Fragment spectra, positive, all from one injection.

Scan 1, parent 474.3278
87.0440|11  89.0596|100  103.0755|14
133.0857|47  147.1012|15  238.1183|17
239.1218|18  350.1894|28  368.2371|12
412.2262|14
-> Ion C21H48NO10+, likely [M+NH4]+ of C21H44O10; structure open. Likely class: Organooxygen compounds. A better scan would help confirm this. Observed at 190 s.
Fragment ions: 147.1012: C7H15O3+ | 133.0857: C6H13O3+ | 103.0755: C5H11O2+ | 89.0596: C4H9O2+ | 87.0440: C4H7O2+
Ranked candidates for C21H44O10 [M+NH4]+: CCCOCCOCCOCCOCCOCCOCCOCCOCCOCCO (0.08) | CC(O)COC(C)COC(C)COCCOCCOCCOCCOCCOCCO (in silico) (0.07) | CC(CO)OCC(C)OCC(C)OCCOCCOCCOCCOCCOCCO (in silico) (0.05) | CC(C)OCCOCCOCCOCCOCCOCCOCCOCCOCCO (0.03) | none of these (0.77)

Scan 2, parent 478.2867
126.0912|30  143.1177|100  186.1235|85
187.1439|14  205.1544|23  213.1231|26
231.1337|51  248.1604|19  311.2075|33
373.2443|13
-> Ion formula probably C20H40N5O8+. Observed at 191 s.
Fragment ions: 373.2443: C17H33N4O5+ | 311.2075: C15H27N4O3+ | 248.1604: C10H22N3O4+ | 231.1337: C10H19N2O4+ | 213.1231: C10H17N2O3+ | 205.1544: C9H21N2O3+ | 187.1439: C9H19N2O2+ | 186.1235: C8H16N3O2+ | 143.1177: C7H15N2O+ | 126.0912: C7H12NO+

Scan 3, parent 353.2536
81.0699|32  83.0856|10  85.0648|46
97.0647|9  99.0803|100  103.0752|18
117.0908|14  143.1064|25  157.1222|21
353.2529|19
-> Ion C17H37O7+, likely [M+H]+ of C17H36O7; structure open. Likely class: Organooxygen compounds. A better scan would help confirm this. Observed at 208 s.
Fragment ions: 353.2529: C17H37O7+ (precursor) | 157.1222: C9H17O2+ | 143.1064: C8H15O2+ | 117.0908: C6H13O2+ | 103.0752: C5H11O2+ | 99.0803: C6H11O+ | 97.0647: C6H9O+ | 85.0648: C5H9O+ | 83.0856: C6H11+ | 81.0699: C6H9+
Ranked candidates for C17H36O7 [M+H]+: CC(O)COC(C)COC(C)COC(C)COC(C)COCCO (in silico) (0.05) | CC(CO)OCC(C)OCC(C)OCC(C)OCC(C)OCCO (in silico) (0.05) | none of these (0.90)

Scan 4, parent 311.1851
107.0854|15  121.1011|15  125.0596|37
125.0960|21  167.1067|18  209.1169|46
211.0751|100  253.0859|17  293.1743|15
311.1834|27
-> Probably not a sample metabolite as such: calcium adduct ion, CaC11H31N2O5+. Observed at 193 s.

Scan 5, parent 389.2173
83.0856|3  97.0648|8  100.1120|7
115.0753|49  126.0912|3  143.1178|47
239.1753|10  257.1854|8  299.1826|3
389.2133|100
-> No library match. Ranked ion formulas (unconfirmed): C20H29N4O4+ (score 0.17, explains 93%). By mass alone: 143.1178 C7H15N2O+, 126.0912 C7H12NO+, 115.0753 C6H11O2+, 100.1120 C6H14N+, 97.0648 C6H9O+, 83.0856 C6H11+. Observed at 204 s.

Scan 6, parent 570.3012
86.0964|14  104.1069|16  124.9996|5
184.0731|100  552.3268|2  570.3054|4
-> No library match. Ranked ion formulas (unconfirmed): C23H50NNaO11P+ (score 0.50, explains 90%). If right, neutral C23H50NO11P, [M+Na]+. If C23H50NNaO11P+: fragments: 104.1069 C5H14NO+, 86.0964 C5H12N+. Observed at 211 s.

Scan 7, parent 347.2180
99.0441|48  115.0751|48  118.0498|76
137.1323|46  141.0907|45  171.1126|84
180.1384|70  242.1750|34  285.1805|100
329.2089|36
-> Ion formula probably C16H31N2O6+. Observed at 197 s.
Fragment ions: 285.1805: C14H25N2O4+ | 242.1750: C13H24NO3+ | 180.1384: C11H18NO+ | 171.1126: C8H15N2O2+ | 141.0907: C8H13O2+ | 137.1323: C10H17+ | 118.0498: C4H8NO3+ | 115.0751: C6H11O2+ | 99.0441: C5H7O2+
Ranked candidates for C16H30N2O6 [M+H]+: CC1(C)CC(NC(=O)OCCO)CC(C)(CNC(=O)OCCO)C1 (0.43) | none of these (0.57)

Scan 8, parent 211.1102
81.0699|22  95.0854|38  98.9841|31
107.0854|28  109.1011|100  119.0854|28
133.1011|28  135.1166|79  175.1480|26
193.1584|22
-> Ion formula probably C8H20O4P+. The call may need more than this one scan. Observed at 188 s.
Fragment ions: 109.1011: C8H13+ | 107.0854: C8H11+ | 98.9841: H4O4P+ | 95.0854: C7H11+ | 81.0699: C6H9+

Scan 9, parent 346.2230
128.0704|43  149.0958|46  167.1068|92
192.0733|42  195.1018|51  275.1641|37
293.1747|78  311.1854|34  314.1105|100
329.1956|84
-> Ion formula probably C17H32NO6+. Observed at 200 s.
Fragment ions: 329.1956: C17H29O6+ | 311.1854: C17H27O5+ | 293.1747: C17H25O4+ | 275.1641: C17H23O3+ | 167.1068: C10H15O2+ | 149.0958: C10H13O+

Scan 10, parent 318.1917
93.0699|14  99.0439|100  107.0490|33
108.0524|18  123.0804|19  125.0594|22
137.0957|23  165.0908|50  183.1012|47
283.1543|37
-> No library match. Ranked ion formulas (unconfirmed): C15H28NO6+ (score 0.29, explains 88%). Precursor loses H2O + NH3 to 283.1543. By mass alone: 137.0957 C9H13O+, 125.0594 C7H9O2+, 123.0804 C8H11O+, 107.0490 C7H7O+, 99.0439 C5H7O2+, 93.0699 C7H9+. Observed at 189 s.

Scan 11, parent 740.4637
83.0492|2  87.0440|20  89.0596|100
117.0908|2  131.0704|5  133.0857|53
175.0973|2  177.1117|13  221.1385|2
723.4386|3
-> Likely HO-PEG16-OH, OCCOCCOCCOCCOCCOCCOCCOCCOCCOCCOCCOCCOCCOCCOCCOCCO (C32H66O17, [M+NH4]+). Observed at 187 s.
Fragment ions: 177.1117: C8H17O4+ (*CCOCCOCCOCCO) | 133.0857: C6H13O3+ (*CCOCCOCCO) | 131.0704: C6H11O3+ | 89.0596: C4H9O2+ (*CCOCCO) | 87.0440: C4H7O2+
Ranked candidates for C32H66O17 [M+NH4]+: HO-PEG16-OH, OCCOCCOCCOCCOCCOCCOCCOCCOCCOCCOCCOCCOCCOCCOCCOCCO (0.84) | none of these (0.16)

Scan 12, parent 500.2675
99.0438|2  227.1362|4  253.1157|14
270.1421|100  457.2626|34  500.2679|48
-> Ion formula probably C20H39N5NaO8+. Observed at 190 s.
Fragment ions: 500.2679: C20H39N5NaO8+ (precursor) | 457.2626: C19H38N4NaO7+ | 270.1421: C10H21N3NaO4+ | 253.1157: C10H18N2NaO4+ | 227.1362: C9H20N2NaO3+

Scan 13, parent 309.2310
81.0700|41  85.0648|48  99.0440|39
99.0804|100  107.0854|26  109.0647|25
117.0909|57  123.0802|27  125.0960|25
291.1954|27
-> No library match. No formula scored well. By mass alone: 117.0909 C6H13O2+, 109.0647 C7H9O+, 107.0854 C8H11+, 99.0804 C6H11O+, 99.0440 C5H7O2+, 85.0648 C5H9O+, 81.0700 C6H9+. Observed at 198 s.

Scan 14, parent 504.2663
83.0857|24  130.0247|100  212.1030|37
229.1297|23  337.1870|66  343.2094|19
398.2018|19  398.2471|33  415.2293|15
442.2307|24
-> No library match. No formula scored well. By mass alone: 83.0857 C6H11+. Observed at 205 s.

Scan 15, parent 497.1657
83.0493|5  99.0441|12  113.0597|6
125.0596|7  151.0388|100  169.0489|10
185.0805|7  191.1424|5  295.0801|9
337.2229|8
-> [M+H]+ of C23H28O12; a weak lead is COc1cc(C(=O)OCC2OC(Oc3cc(OC)c(OC)c(OC)c3)C(O)C(O)C2O)ccc1O or something close to it. Observed at 200 s.
Fragment ions: 295.0801: C14H15O7+ | 191.1424: C13H19O+ | 185.0805: C9H13O4+ | 169.0489: C8H9O4+ | 151.0388: C8H7O3+ | 125.0596: C7H9O2+ | 113.0597: C6H9O2+ | 99.0441: C5H7O2+ | 83.0493: C5H7O+

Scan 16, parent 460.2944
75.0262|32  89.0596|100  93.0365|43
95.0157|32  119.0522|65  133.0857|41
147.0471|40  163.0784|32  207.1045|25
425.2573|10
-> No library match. No formula scored well. Precursor loses H2O + NH3 to 425.2573. By mass alone: 133.0857 C6H13O3+, 89.0596 C4H9O2+. Commonly read as 133.0857 (polyethylene glycol unit), 89.0596 (polyethylene glycol unit), though other structures fit. Observed at 208 s.

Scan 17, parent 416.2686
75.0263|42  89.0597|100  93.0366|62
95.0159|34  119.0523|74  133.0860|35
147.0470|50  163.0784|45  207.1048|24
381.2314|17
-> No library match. No formula scored well. Precursor loses H2O + NH3 to 381.2314. By mass alone: 133.0860 C6H13O3+, 89.0597 C4H9O2+. Commonly read as 133.0860 (polyethylene glycol unit), 89.0597 (polyethylene glycol unit), though other structures fit. Observed at 204 s.

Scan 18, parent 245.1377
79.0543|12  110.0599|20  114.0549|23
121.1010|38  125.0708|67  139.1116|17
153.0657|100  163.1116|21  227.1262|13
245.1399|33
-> Ion formula probably C12H21O5+. Observed at 191 s.

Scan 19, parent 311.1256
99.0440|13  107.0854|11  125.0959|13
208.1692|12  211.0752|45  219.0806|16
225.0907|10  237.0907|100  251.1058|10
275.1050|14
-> Ion C19H19O4+, likely [M+H]+ of C19H18O4; structure open. Observed at 186 s.
Fragment ions: 251.1058: C17H15O2+ | 237.0907: C16H13O2+ | 225.0907: C15H13O2+ | 219.0806: C16H11O+ | 211.0752: C14H11O2+ | 107.0854: C8H11+ | 99.0440: C5H7O2+
Ranked candidates for C19H18O4 [M+H]+: O=C1CCc2ccc(O)c(c2)-c2cc(ccc2O)CCC2OC12 (0.09) | O=C1C=CC(O)Cc2ccc(O)c(c2)-c2cc(ccc2O)CC1 (0.07) | O=C1C=CCCc2ccc(O)c(c2)-c2cc(ccc2O)CC1O (0.05) | O=C1Cc2ccc(O)c(c2)-c2cc(ccc2O)CCCC2OC12 (0.05) | none of these (0.74)

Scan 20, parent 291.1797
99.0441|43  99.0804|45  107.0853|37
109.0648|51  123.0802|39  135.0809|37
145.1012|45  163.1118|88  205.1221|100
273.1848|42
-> Ion formula probably C14H27O6+. A better scan would help confirm this. Observed at 203 s.
Fragment ions: 205.1221: C13H17O2+ | 163.1118: C11H15O+ | 145.1012: C11H13+ | 123.0802: C8H11O+ | 109.0648: C7H9O+ | 107.0853: C8H11+ | 99.0804: C6H11O+ | 99.0441: C5H7O2+

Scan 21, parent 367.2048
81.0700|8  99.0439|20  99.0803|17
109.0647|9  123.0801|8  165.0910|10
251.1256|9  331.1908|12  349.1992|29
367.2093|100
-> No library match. No formula scored well. By mass alone: 123.0801 C8H11O+, 109.0647 C7H9O+, 99.0803 C6H11O+, 99.0439 C5H7O2+, 81.0700 C6H9+. Observed at 206 s.

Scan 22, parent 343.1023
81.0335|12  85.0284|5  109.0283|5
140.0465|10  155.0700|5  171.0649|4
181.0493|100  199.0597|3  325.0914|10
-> [M+H-H2O]+ of C15H20O10; a weak lead is COc1cc(C(=O)OCC2OC(O)C(O)C(O)C2O)cc(OC)c1O or something close to it. Likely class: Tannins. Observed at 196 s.
Fragment ions: 325.0914: C15H17O8+ | 181.0493: C9H9O4+ | 155.0700: C8H11O3+ | 109.0283: C6H5O2+ | 85.0284: C4H5O2+ | 81.0335: C5H5O+
Ranked candidates for C15H20O10 [M+H-H2O]+: COc1cc(C(=O)OCC2OC(O)C(O)C(O)C2O)cc(OC)c1O (0.59) | Benzoic acid + 1O, 2MeO, O-Hex, COc1cc(C(=O)OC2OC(CO)C(O)C(O)C2O)cc(OC)c1O (0.05) | none of these (0.36)

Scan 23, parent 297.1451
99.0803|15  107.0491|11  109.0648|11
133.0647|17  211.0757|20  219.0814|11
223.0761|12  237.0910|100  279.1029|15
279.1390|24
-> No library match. No formula scored well. By mass alone: 109.0648 C7H9O+, 107.0491 C7H7O+, 99.0803 C6H11O+. Observed at 200 s.

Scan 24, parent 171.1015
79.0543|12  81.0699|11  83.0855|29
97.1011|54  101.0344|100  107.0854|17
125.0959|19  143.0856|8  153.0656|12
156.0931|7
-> Composition C9H15O3+; not identified further. Observed at 187 s.
Fragment ions: 107.0854: C8H11+ | 97.1011: C7H13+ | 83.0855: C6H11+ | 81.0699: C6H9+ | 79.0543: C6H7+

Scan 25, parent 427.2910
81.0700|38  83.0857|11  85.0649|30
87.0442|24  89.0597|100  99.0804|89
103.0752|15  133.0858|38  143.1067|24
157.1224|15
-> Ion C20H43O9+, likely [M+H]+ of C20H42O9; structure open. A better scan would help confirm this. Observed at 205 s.
Fragment ions: 157.1224: C9H17O2+ | 143.1067: C8H15O2+ | 133.0858: C6H13O3+ | 103.0752: C5H11O2+ | 99.0804: C6H11O+ | 89.0597: C4H9O2+ | 87.0442: C4H7O2+ | 85.0649: C5H9O+ | 83.0857: C6H11+ | 81.0700: C6H9+

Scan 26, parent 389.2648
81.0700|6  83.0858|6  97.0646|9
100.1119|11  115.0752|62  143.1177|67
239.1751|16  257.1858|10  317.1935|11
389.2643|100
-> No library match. Ranked ion formulas (unconfirmed): C19H37N2O6+ (score 0.38, explains 95%). By mass alone: 143.1177 C7H15N2O+, 115.0752 C6H11O2+, 100.1119 C6H14N+, 97.0646 C6H9O+, 83.0858 C6H11+, 81.0700 C6H9+. Observed at 206 s.

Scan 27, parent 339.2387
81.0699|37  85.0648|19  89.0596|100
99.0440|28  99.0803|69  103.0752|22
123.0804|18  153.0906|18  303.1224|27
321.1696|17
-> Ion formula probably C16H35O7+. A better scan would help confirm this. Observed at 198 s.
Fragment ions: 153.0906: C9H13O2+ | 123.0804: C8H11O+ | 103.0752: C5H11O2+ | 99.0803: C6H11O+ | 99.0440: C5H7O2+ | 89.0596: C4H9O2+ | 85.0648: C5H9O+ | 81.0699: C6H9+

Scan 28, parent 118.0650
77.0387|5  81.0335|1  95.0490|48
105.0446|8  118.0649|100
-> Ion formula probably C8H8N+. Observed at 197 s.

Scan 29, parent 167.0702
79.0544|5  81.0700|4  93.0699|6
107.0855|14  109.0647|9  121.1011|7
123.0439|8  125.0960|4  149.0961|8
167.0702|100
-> Ion C9H11O3+, likely [M+H]+ of C9H10O3; structure open. Observed at 203 s.
Fragment ions: 167.0702: C9H11O3+ (precursor) | 123.0439: C7H7O2+ | 109.0647: C7H9O+ | 93.0699: C7H9+ | 81.0700: C6H9+ | 79.0544: C6H7+

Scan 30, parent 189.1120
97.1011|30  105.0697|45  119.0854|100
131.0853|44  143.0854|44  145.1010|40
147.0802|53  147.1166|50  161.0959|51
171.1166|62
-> Ion C9H17O4+, likely [M+H]+ of C9H16O4; structure open. Observed at 188 s.

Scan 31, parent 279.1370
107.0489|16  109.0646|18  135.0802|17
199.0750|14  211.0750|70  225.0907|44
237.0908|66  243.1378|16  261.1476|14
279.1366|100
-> Ion formula probably C19H19O2+. Observed at 207 s.
Fragment ions: 279.1366: C19H19O2+ (precursor) | 237.0908: C16H13O2+ | 225.0907: C15H13O2+ | 211.0750: C14H11O2+ | 199.0750: C13H11O2+ | 109.0646: C7H9O+ | 107.0489: C7H7O+
Ranked candidates: Oc1ccc2cc1Oc1ccc(cc1)CCC(O)CCC=C2 as [M+H-H2O]+ (in silico) (0.05) | Oc1ccc2cc1Oc1ccc(cc1)CCC=CC=CC2 as [M+H]+ (0.04) | Oc1ccc2cc1Oc1ccc(cc1)CCC=CC(O)CC2 as [M+H-H2O]+ (0.03) | none of these (0.88)

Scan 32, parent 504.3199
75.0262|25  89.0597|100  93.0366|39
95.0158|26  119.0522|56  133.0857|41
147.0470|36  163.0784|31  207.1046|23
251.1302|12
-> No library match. No formula scored well. By mass alone: 133.0857 C6H13O3+, 89.0597 C4H9O2+. Commonly read as 133.0857 (polyethylene glycol unit), 89.0597 (polyethylene glycol unit), though other structures fit. Observed at 211 s.

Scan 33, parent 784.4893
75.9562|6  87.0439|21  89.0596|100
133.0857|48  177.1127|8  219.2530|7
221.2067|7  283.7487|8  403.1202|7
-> Likely HO-PEG17-OH, OCCOCCOCCOCCOCCOCCOCCOCCOCCOCCOCCOCCOCCOCCOCCOCCOCCO (C34H70O18, [M+NH4]+). Likely class: Organooxygen compounds. Observed at 191 s.
Fragment ions: 177.1127: C8H17O4+ (*CCOCCOCCOCCO) | 133.0857: C6H13O3+ (*CCOCCOCCO) | 89.0596: C4H9O2+ (*CCOCCO) | 87.0439: C4H7O2+
Ranked candidates for C34H70O18 [M+NH4]+: HO-PEG17-OH, OCCOCCOCCOCCOCCOCCOCCOCCOCCOCCOCCOCCOCCOCCOCCOCCOCCO (0.86) | none of these (0.14)

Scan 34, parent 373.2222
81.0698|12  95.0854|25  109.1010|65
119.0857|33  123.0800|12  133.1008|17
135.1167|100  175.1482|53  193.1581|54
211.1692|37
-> Ion C19H33O7+, likely [M+H]+ of C19H32O7; structure open. Observed at 187 s.
Fragment ions: 211.1692: C13H23O2+ | 193.1581: C13H21O+ | 175.1482: C13H19+ | 135.1167: C10H15+ | 133.1008: C10H13+ | 123.0800: C8H11O+ | 119.0857: C9H11+ | 109.1010: C8H13+ | 95.0854: C7H11+ | 81.0698: C6H9+
Ranked candidates for C19H32O7 [M+H]+: CC1=CC(=O)CC(C)(C)C1CCC(C)OC1OC(CO)C(O)C(O)C1O (0.12) | none of these (0.88)

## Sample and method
Source given for the study: Homo sapiens
Mass spectrometer: Q Exactive
Study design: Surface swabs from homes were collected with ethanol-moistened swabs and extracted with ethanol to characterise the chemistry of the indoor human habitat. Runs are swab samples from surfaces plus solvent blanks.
Extract: ethanol
Material: surface swab
Setting: house
Dataset: Homechem LCMS data
